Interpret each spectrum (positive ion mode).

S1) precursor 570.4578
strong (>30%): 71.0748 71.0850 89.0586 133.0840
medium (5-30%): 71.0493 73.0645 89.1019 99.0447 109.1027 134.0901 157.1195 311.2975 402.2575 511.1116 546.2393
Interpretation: Ion formula probably C29H64NO9+. This scan alone may not settle the call. Elutes at 5.2 min.

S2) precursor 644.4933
strong (>30%): 89.0600 [C4H9O2+]
medium (5-30%): 57.0691 [C4H9+] 58.0734 70.0649 71.0843 72.0883 85.1006 [C6H13+] 123.0424 124.9976 133.0843 178.1150 184.0734 [C9H12O4+•] 206.0513 243.1011 [C15H15O3+] 276.1012 295.0482 463.3366 464.3011 587.3362
weak (<5%): 541.2761
Interpretation: [M+NH4]+ of C32H66O11; probably CCCCCCCCCCCCOCCOCCOCCOCCOCCOCCOCCOCCOCCOCCO or a near isomer. Elutes at 5.1 min.
Chance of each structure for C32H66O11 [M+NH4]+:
- CCCCCCCCCCCCOCCOCCOCCOCCOCCOCCOCCOCCOCCOCCO: 0.72
- other: 0.28

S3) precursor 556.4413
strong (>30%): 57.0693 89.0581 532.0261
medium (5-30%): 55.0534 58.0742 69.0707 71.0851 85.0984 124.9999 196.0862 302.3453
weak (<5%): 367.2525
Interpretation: Tentatively Octaethylene glycol monododecyl ether, CCCCCCCCCCCCOCCOCCOCCOCCOCCOCCOCCOCCO or a related isomer (C28H58O9, [M+NH4]+). Some main peaks are unassigned, so the spectrum may be mixed. Elutes at 5.2 min.

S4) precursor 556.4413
strong (>30%): 89.0594 [C4H9O2+]
medium (5-30%): 57.0698 [C4H9+] 59.0482 [C3H7O+] 71.0843 83.0866 90.0634 120.9639 133.0847 215.1229 223.9868 240.0013
Interpretation: Tentatively Octaethylene glycol monododecyl ether, CCCCCCCCCCCCOCCOCCOCCOCCOCCOCCOCCOCCO or a related isomer (C28H58O9, [M+NH4]+). This scan alone may not settle the call. Elutes at 5.2 min.
Chance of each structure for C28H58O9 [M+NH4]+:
- Octaethylene glycol monododecyl ether, CCCCCCCCCCCCOCCOCCOCCOCCOCCOCCOCCOCCO: 0.60
- CC(C)CC(C)CC(CC(C)C)OCCOCCOCCOCCOCCOCCOCCOCCO: 0.03
- other: 0.37

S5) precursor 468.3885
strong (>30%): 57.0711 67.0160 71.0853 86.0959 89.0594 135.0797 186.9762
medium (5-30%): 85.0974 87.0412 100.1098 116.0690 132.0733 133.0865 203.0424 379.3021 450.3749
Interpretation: Ion formula probably C24H54NO7+. Elutes at 5.2 min.

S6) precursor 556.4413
strong (>30%): 71.0843 89.0596 [C4H9O2+] 133.0855 [C6H13O3+]
medium (5-30%): 57.0693 [C4H9+] 69.0685 73.0631 102.0672 134.0883 161.1186 174.0443 179.1283 [C8H19O4+] 213.2213 [C14H29O+] 214.2226 221.1363 257.2484 [C16H33O2+] 327.1979 371.2274 [C16H35O9+ (loss of C12H27N)] 460.2809 496.3923 539.4133 [C28H59O9+ (loss of NH3)] 540.4234 556.4417 [precursor]
Interpretation: Ion C28H62NO9+, likely [M+NH4]+ of C28H58O9; structure open. This scan alone may not settle the call. Elutes at 5.2 min.
Chance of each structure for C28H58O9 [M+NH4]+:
- Octaethylene glycol monododecyl ether, CCCCCCCCCCCCOCCOCCOCCOCCOCCOCCOCCOCCO: 0.44
- other: 0.56

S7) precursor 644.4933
strong (>30%): 89.0589 [C4H9O2+] 125.1305 133.0853 [C6H13O3+] 177.1120 [C8H17O4+] 301.2753 [C21H35N+•] 542.7302 644.4905 [precursor]
medium (5-30%): 111.1171 [C8H15+] 184.0719 [C9H12O4+•] 199.1250 257.2469 [C16H33O2+] 270.2258 311.2919 327.2057 358.2043 452.3633 495.1524 526.3022 540.4233 [C31H58NO6+ (loss of CH12O5)] 627.4697 [C32H67O11+ (loss of NH3)] 628.4656 [C31H66NO11+ (loss of CH4)]
weak (<5%): 134.0879
Interpretation: Ion formula probably C32H70NO11+. Elutes at 5.2 min.

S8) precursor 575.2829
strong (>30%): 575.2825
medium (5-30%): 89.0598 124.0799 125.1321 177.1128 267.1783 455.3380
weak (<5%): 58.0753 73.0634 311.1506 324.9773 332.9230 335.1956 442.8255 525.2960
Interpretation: Ion formula probably C29H44NaO10+. This scan alone may not settle the call. Elutes at 5.1 min.

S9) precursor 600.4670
strong (>30%): 89.0598 [C4H9O2+] 133.0858 [C6H13O3+]
medium (5-30%): 71.0843 87.0446 [C4H7O2+] 131.0702 [C6H11O3+] 168.0773 177.1102 184.0725 195.1207 257.2499 302.2768 312.1772 353.2211 374.0481 376.7541 415.2516 [C18H39O10+ (loss of C12H27N)] 462.4014 516.3220 540.4078 [C27H58NO9+ (loss of C3H8O)] 583.4412 [C30H63O10+ (loss of NH3)] 585.4513 600.4744 [precursor]
Interpretation: Tentatively Polidocanol, CCCCCCCCCCCCOCCOCCOCCOCCOCCOCCOCCOCCOCCO or a related isomer (C30H62O10, [M+NH4]+). Elutes at 5.1 min.
Chance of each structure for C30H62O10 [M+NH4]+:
- Polidocanol, CCCCCCCCCCCCOCCOCCOCCOCCOCCOCCOCCOCCOCCO: 0.62
- other: 0.38

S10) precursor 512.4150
strong (>30%): 71.0869 73.0635 89.0598 [C4H9O2+]
medium (5-30%): 57.0693 [C4H9+] 72.0863 85.1003 [C6H13+] 91.0733 100.1095 149.0795 177.1111 [C8H17O4+] 181.1008 [C14H13+] 184.0723 [C9H12O4+•]
weak (<5%): 471.3291
Interpretation: Ion C26H58NO8+, likely [M+NH4]+ of C26H54O8; structure open. This scan alone may not settle the call. Elutes at 5.2 min.
Chance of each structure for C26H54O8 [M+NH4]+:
- Dodecylheptaglycol, CCCCCCCCCCCCOCCOCCOCCOCCOCCOCCOCCO: 0.45
- CCCCCCCC(CCCC)OCCOCCOCCOCCOCCOCCOCCO: 0.04
- CCCCCCOCCOCCOCCOCCOCCOCCOCCOCCCCCC: 0.03
- other: 0.48

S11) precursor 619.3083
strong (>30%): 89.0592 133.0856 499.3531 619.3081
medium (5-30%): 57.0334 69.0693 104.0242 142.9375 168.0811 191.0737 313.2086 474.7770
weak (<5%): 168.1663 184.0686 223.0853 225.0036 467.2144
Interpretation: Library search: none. No confident formula. By mass alone: 89.0592 C4H9O2+, 69.0693 C5H9+, 57.0334 C3H5O+. Commonly read as 89.0592 (polyethylene glycol unit), though other structures fit. Elutes at 5.2 min.

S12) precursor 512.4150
strong (>30%): 89.0597 [C4H9O2+] 133.0846
medium (5-30%): 57.0692 [C4H9+] 58.0652 71.0848 [C5H11+] 85.1008 [C6H13+] 87.0444 [C4H7O2+] 97.1007 [C7H13+] 117.0887 134.0877 177.1107 184.0728 239.1490 [C10H23O6+] 257.2441 283.1704 301.2711 327.1985 451.3645 [C24H51O7+ (loss of C2H7NO)] 465.1907 477.3756 [C26H53O7+ (loss of H2O + NH3)] 495.3930 496.3940
Interpretation: Tentatively Dodecylheptaglycol, CCCCCCCCCCCCOCCOCCOCCOCCOCCOCCOCCO or a related isomer (C26H54O8, [M+NH4]+). Elutes at 5.2 min.
Chance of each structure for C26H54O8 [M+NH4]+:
- Dodecylheptaglycol, CCCCCCCCCCCCOCCOCCOCCOCCOCCOCCOCCO: 0.67
- other: 0.33

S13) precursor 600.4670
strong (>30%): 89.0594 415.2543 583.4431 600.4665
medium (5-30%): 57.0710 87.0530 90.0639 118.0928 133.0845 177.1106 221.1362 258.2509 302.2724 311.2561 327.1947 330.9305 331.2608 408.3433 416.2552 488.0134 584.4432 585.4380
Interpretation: Tentatively Polidocanol, CCCCCCCCCCCCOCCOCCOCCOCCOCCOCCOCCOCCOCCO or a related isomer (C30H62O10, [M+NH4]+). Elutes at 5.2 min.

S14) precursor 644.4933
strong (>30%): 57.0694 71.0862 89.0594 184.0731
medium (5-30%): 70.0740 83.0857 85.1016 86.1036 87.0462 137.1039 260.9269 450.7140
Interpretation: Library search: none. No confident formula. By mass alone: 89.0594 C4H9O2+, 85.1016 C6H13+, 83.0857 C6H11+, 71.0862 C5H11+, 57.0694 C4H9+. Commonly read as 89.0594 (polyethylene glycol unit), though other structures fit. Elutes at 5.2 min.

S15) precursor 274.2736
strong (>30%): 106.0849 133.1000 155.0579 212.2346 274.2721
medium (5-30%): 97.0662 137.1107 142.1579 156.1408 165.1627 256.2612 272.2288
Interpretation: Ion formula probably C16H36NO2+. Elutes at 5.2 min.

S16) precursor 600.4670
strong (>30%): 57.0696 [C4H9+] 89.0589 [C4H9O2+]
medium (5-30%): 55.0548 [C4H7+] 71.0837 73.0277 [C3H5O2+] 73.0633 85.1034 95.0840 151.0337 215.7785 555.1148
Interpretation: Tentatively Polidocanol, CCCCCCCCCCCCOCCOCCOCCOCCOCCOCCOCCOCCOCCO or a related isomer (C30H62O10, [M+NH4]+). This scan alone may not settle the call. Elutes at 5.2 min.
Chance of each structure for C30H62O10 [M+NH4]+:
- Polidocanol, CCCCCCCCCCCCOCCOCCOCCOCCOCCOCCOCCOCCOCCO: 0.58
- other: 0.42

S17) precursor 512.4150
strong (>30%): 57.0701 [C4H9+] 89.0597 [C4H9O2+]
medium (5-30%): 56.0574 71.0858 [C5H11+] 73.0632 85.1006 [C6H13+] 90.0625 99.0438 [C5H7O2+] 133.0849 [C6H13O3+] 190.1332 340.1475 402.3189 429.1570
Interpretation: Tentatively Dodecylheptaglycol, CCCCCCCCCCCCOCCOCCOCCOCCOCCOCCOCCO or a related isomer (C26H54O8, [M+NH4]+). This scan alone may not settle the call. Elutes at 5.2 min.
Chance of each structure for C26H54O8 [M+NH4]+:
- Dodecylheptaglycol, CCCCCCCCCCCCOCCOCCOCCOCCOCCOCCOCCO: 0.58
- other: 0.42

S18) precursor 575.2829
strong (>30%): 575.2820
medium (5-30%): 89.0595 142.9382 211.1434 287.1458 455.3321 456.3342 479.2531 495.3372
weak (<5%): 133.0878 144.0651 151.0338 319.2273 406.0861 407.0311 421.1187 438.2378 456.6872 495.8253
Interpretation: Ion formula probably C29H44NaO10+. This scan alone may not settle the call. Elutes at 5.1 min.

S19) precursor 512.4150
strong (>30%): 57.0691 [C4H9+]
medium (5-30%): 57.9409 58.0741 61.0294 73.0299 83.0860 [C6H11+] 89.0599 [C4H9O2+] 96.0884 97.0841 104.1059 121.0637 [C8H9O+] 154.8960 192.0589
Interpretation: Ion C26H58NO8+, likely [M+NH4]+ of C26H54O8; structure open. This scan alone may not settle the call. Elutes at 5.2 min.
Chance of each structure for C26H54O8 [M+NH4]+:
- Dodecylheptaglycol, CCCCCCCCCCCCOCCOCCOCCOCCOCCOCCOCCO: 0.35
- other: 0.65

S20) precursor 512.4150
strong (>30%): 57.0696 [C4H9+] 71.0848 [C5H11+]
medium (5-30%): 55.0556 85.1000 89.0594 [C4H9O2+] 135.0311 136.0229 263.8494
Interpretation: Tentatively Dodecylheptaglycol, CCCCCCCCCCCCOCCOCCOCCOCCOCCOCCOCCO or a related isomer (C26H54O8, [M+NH4]+). Elutes at 5.2 min.
Chance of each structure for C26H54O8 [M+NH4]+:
- Dodecylheptaglycol, CCCCCCCCCCCCOCCOCCOCCOCCOCCOCCOCCO: 0.51
- other: 0.49

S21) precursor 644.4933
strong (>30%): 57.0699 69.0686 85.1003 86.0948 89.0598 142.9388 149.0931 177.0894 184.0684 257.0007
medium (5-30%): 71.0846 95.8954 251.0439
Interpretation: [M+NH4]+ of C32H66O11; probably CCCCCCCCCCCCOCCOCCOCCOCCOCCOCCOCCOCCOCCOCCO or a near isomer. Elutes at 5.1 min.

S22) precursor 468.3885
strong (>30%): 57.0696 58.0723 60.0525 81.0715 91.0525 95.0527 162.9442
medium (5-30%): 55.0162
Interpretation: Ion formula probably C24H54NO7+. This scan alone may not settle the call. Some main peaks are unassigned, so the spectrum may be mixed. Elutes at 5.2 min.

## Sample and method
Sample origin: Tunicata
Acquired on: 6545 Q-TOF LC/MS
Preparation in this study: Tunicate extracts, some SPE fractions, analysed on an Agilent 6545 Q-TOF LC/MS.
Method: Agilent 6545 Q-TOF LC/MS
Material: tunicate
Data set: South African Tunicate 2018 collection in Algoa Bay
